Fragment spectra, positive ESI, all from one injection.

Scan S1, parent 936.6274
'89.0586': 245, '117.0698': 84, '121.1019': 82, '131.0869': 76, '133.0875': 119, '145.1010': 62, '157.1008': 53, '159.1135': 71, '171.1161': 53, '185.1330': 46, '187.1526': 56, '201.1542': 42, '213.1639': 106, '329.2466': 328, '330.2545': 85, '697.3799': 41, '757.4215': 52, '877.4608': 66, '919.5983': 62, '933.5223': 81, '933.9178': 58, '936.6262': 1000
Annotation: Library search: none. No formula scored well. Precursor loses NH3 to 919.5983. By mass alone: 171.1161 C13H15+, 157.1008 C12H13+, 145.1010 C11H13+, 117.0698 C9H9+, 89.0586 C4H9O2+. Commonly read as 89.0586 (polyethylene glycol unit), though other structures fit. Retention 6.8 min.

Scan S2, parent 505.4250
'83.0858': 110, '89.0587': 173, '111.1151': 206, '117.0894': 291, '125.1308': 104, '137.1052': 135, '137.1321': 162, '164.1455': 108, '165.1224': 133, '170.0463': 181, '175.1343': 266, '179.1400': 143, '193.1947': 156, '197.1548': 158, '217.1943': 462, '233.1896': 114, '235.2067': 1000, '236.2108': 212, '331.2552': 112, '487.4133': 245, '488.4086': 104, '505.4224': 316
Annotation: Tentative composition C32H57O4+. Retention 6.8 min.

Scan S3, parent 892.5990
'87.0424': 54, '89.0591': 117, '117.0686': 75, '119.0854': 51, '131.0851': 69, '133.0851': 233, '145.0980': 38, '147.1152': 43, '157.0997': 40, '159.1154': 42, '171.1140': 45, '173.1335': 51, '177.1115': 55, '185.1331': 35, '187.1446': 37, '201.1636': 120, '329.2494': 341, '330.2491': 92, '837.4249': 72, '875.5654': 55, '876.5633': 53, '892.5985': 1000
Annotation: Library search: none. No formula scored well. Precursor loses NH3 to 875.5654. By mass alone: 159.1154 C12H15+, 157.0997 C12H13+, 147.1152 C11H15+, 133.0851 C6H13O3+, 131.0851 C10H11+, 119.0854 C9H11+, 117.0686 C9H9+, 89.0591 C4H9O2+. Commonly read as 133.0851 (polyethylene glycol unit), 89.0591 (polyethylene glycol unit), though other structures fit. Retention 6.8 min.

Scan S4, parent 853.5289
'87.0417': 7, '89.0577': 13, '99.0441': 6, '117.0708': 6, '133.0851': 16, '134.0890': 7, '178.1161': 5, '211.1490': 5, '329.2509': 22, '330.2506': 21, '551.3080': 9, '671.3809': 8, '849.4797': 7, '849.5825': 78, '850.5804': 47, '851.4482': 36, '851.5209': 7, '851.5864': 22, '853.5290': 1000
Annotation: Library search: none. No formula scored well. By mass alone: 133.0851 C6H13O3+, 99.0441 C5H7O2+. Commonly read as 133.0851 (polyethylene glycol unit), though other structures fit. Retention 6.8 min.

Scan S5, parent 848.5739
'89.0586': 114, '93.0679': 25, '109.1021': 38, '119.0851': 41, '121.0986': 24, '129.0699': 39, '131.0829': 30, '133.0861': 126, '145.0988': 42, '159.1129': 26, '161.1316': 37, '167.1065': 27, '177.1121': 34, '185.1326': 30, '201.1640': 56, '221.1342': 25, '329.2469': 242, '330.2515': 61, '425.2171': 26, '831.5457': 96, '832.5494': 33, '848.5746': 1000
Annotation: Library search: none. No formula scored well. Precursor loses NH3 to 831.5457. By mass alone: 161.1316 C12H17+, 119.0851 C9H11+, 89.0586 C4H9O2+. Commonly read as 89.0586 (polyethylene glycol unit), though other structures fit. Retention 6.8 min.

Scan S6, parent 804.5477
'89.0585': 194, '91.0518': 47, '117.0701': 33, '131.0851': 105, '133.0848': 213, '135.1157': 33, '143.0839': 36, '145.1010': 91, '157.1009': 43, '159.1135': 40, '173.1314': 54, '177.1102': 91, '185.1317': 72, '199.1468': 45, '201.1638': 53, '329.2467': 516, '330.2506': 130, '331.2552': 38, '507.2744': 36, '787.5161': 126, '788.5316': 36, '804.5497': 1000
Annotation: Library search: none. No formula scored well. Precursor loses NH3 to 787.5161. By mass alone: 173.1314 C13H17+, 157.1009 C12H13+, 145.1010 C11H13+, 135.1157 C10H15+, 131.0851 C10H11+, 89.0585 C4H9O2+. Commonly read as 89.0585 (polyethylene glycol unit), though other structures fit. Retention 6.8 min.

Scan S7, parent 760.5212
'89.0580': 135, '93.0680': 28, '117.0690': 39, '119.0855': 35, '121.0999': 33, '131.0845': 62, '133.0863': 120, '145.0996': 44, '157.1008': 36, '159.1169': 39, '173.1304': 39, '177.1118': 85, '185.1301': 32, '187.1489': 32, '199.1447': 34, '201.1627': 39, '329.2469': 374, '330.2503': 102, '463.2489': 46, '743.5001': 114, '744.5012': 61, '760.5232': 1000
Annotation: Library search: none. No formula scored well. By mass alone: 157.1008 C12H13+, 145.0996 C11H13+, 131.0845 C10H11+, 121.0999 C9H13+, 119.0855 C9H11+, 117.0690 C9H9+. Retention 6.9 min.

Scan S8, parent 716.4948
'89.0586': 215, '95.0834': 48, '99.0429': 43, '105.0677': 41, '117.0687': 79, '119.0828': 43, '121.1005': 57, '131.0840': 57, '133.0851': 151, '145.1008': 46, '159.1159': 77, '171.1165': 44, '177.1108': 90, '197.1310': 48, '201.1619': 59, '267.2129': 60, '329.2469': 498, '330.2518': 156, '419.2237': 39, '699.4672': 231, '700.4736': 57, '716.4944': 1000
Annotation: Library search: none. No formula scored well. Precursor loses NH3 to 699.4672. By mass alone: 171.1165 C13H15+, 159.1159 C12H15+, 145.1008 C11H13+, 133.0851 C6H13O3+, 121.1005 C9H13+, 117.0687 C9H9+, 89.0586 C4H9O2+. Commonly read as 133.0851 (polyethylene glycol unit), 89.0586 (polyethylene glycol unit), though other structures fit. Retention 6.9 min.

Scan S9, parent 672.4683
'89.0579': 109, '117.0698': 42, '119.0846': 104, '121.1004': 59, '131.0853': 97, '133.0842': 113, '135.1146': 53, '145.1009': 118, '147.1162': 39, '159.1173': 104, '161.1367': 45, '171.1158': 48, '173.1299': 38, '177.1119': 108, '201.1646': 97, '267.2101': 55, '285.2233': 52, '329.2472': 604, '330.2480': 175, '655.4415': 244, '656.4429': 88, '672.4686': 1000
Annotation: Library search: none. No formula scored well. By mass alone: 171.1158 C13H15+, 147.1162 C11H15+, 145.1009 C11H13+, 131.0853 C10H11+, 121.1004 C9H13+, 119.0846 C9H11+, 117.0698 C9H9+. Retention 6.9 min.

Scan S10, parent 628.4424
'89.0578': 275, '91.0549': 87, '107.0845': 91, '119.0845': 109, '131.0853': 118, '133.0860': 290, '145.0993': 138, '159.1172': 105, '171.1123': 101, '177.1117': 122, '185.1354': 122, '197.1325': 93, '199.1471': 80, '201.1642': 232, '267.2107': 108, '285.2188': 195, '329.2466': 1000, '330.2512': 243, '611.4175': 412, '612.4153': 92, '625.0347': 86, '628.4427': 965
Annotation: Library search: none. No formula scored well. By mass alone: 131.0853 C10H11+, 119.0845 C9H11+, 107.0845 C8H11+. Retention 6.9 min.

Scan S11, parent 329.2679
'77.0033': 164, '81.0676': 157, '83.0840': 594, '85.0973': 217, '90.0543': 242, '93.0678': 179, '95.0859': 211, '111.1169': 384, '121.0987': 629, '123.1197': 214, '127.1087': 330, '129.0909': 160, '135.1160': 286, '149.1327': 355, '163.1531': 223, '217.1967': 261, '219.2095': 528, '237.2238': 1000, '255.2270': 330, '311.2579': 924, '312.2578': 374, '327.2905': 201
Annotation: Ion formula C19H37O4+; adduct and structure open. Some main peaks are unassigned, so the spectrum may be mixed. Retention 7.0 min.

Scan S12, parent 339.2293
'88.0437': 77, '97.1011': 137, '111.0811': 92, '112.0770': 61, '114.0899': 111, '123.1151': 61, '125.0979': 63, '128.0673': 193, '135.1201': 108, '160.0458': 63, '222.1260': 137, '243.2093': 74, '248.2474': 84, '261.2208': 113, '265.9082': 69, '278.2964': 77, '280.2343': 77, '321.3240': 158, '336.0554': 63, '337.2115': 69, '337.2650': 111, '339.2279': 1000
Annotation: Tentative composition C21H32NaO2+. A better scan would help confirm this. Retention 7.2 min.

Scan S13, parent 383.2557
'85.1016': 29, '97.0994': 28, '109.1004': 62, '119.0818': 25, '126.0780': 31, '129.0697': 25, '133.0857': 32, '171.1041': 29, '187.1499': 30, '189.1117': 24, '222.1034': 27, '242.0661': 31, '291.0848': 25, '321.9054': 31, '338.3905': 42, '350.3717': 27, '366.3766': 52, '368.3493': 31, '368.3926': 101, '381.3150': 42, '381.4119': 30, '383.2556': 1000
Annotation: Ion formula C23H36NaO3+; adduct and structure open. This ion alone may not settle the call. Retention 7.2 min.

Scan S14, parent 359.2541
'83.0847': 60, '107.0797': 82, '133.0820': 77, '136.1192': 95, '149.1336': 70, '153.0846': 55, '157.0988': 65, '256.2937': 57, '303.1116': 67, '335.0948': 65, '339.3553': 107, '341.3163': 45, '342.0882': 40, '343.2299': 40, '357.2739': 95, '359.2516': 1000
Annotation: Tentative composition C21H36NaO3+. This ion alone may not settle the call. Retention 7.2 min.

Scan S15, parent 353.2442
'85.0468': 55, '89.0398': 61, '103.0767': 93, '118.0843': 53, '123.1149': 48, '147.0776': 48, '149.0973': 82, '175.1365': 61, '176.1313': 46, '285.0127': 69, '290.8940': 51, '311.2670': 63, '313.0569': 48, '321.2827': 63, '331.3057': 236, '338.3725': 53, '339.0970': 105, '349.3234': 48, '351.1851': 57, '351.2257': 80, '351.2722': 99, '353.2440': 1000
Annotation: Ion formula C22H34NaO2+; adduct and structure open. This ion alone may not settle the call. Retention 7.4 min.

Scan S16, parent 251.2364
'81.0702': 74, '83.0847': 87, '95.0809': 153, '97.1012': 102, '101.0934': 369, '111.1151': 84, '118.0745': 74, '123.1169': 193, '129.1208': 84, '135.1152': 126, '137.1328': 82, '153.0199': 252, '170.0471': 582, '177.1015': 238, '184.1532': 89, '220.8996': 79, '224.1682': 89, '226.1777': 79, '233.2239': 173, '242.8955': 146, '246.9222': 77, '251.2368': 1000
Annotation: Tentative composition C17H31O+. Some main peaks are unassigned, so the spectrum may be mixed. Retention 7.5 min.

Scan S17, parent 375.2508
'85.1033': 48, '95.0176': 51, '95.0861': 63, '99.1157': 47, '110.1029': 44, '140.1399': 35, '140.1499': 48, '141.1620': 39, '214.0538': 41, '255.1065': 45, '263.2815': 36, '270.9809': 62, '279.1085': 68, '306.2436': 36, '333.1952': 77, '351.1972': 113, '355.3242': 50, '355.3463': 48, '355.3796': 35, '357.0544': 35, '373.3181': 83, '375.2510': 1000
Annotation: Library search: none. No formula scored well. By mass alone: 99.1157 C7H15+. Retention 7.8 min.

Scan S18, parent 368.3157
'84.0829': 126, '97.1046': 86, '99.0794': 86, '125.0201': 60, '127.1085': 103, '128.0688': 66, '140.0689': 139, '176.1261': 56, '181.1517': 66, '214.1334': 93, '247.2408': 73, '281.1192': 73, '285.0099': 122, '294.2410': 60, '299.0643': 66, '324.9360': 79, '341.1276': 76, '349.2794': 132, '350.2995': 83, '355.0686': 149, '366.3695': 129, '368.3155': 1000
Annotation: Tentative composition C22H42NO3+. Retention 7.8 min.

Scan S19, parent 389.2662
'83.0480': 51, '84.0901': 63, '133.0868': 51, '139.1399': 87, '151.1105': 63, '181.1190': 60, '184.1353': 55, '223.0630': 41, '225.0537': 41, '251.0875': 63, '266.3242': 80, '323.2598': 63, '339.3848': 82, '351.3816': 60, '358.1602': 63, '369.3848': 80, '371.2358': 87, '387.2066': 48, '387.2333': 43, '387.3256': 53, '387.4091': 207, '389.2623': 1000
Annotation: Ion formula C22H38NaO4+; adduct and structure open. This ion alone may not settle the call. Retention 7.9 min.

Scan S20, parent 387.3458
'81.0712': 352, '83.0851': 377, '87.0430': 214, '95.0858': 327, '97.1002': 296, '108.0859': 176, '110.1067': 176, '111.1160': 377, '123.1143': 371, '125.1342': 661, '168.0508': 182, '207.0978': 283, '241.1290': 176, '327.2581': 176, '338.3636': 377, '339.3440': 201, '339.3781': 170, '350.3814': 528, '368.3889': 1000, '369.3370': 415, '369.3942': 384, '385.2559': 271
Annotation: Tentative composition C23H47O4+. Retention 8.0 min.

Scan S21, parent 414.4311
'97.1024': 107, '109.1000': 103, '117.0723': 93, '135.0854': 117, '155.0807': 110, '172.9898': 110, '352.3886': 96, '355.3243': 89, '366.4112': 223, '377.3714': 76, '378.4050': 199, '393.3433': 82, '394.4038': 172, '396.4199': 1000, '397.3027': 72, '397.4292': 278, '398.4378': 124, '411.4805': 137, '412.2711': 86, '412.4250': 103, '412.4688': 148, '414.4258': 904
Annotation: Tentative composition C26H56NO2+. A better scan would help confirm this. Retention 8.2 min.

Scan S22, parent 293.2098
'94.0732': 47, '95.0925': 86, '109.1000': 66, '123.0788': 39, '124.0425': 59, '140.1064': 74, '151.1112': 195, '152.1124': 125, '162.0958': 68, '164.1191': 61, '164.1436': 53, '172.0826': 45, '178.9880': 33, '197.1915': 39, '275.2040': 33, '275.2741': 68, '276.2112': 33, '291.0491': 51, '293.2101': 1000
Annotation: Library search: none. No formula scored well. By mass alone: 151.1112 C10H15O+, 109.1000 C8H13+. Retention 8.3 min.

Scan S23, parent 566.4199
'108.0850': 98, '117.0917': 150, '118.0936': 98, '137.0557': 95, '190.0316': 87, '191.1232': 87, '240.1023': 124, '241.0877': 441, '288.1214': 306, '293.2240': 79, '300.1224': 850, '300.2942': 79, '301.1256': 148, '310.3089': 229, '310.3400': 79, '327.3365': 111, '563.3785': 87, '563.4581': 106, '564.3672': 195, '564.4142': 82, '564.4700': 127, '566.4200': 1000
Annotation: Tentative composition C36H56NO4+. Retention 8.7 min.
Fragment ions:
m/z 241.0877 C18H11N+•
m/z 288.1214 C16H18NO4+
m/z 293.2240 C22H29+
m/z 300.1224 C17H18NO4+
m/z 310.3089 C20H40NO+

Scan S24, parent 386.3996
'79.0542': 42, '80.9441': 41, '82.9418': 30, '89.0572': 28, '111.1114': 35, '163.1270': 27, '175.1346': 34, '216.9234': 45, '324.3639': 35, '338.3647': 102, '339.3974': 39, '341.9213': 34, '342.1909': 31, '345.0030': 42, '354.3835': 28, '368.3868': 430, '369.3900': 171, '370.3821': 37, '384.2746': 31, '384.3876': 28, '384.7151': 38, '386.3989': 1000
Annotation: Tentative composition C24H52NO2+. Retention 9.8 min.
Fragment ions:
m/z 79.0542 C6H7+
m/z 368.3868 C24H50NO+
m/z 386.3989 precursor

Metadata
Species: Homo sapiens
Acquired on: maXis
Study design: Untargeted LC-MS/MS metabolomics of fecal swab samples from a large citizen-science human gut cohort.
Clinical group: unhealthy (not otherwise specified)
Extract: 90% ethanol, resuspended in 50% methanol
Material: feces
Study: AmericanGut3K dataset
MassIVE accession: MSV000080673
